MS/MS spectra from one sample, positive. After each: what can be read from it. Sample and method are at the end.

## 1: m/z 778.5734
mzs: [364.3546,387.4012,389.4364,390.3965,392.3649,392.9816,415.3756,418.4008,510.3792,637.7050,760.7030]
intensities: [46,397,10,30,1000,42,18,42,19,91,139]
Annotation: Composition C45H81NO7P+; not identified further. Likely class: Glycerophospholipids. This scan alone may not settle the call. Confidence 0.98. RT 59.6 min.

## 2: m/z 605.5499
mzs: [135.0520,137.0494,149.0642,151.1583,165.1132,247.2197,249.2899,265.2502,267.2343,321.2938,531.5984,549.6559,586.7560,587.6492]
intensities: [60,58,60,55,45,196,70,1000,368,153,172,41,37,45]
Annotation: Ion formula probably C39H73O4+. RT 60.0 min.

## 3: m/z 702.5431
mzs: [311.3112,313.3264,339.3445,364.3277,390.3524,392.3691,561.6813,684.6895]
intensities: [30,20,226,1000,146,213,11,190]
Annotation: Composition C39H77NO7P+; not identified further. This scan alone may not settle the call. RT 59.9 min.

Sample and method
Sample origin: Homo sapiens
Mass spectrometer: LTQ Orbitrap Velos
Preparation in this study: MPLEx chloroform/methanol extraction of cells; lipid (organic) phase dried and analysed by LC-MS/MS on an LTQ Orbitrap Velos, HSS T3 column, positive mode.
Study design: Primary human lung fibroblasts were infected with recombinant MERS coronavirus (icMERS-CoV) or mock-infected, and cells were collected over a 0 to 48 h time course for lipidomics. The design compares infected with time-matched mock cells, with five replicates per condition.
Material: primary lung fibroblasts
Time: 36 h
Treatment: mock infection (no virus)
Method: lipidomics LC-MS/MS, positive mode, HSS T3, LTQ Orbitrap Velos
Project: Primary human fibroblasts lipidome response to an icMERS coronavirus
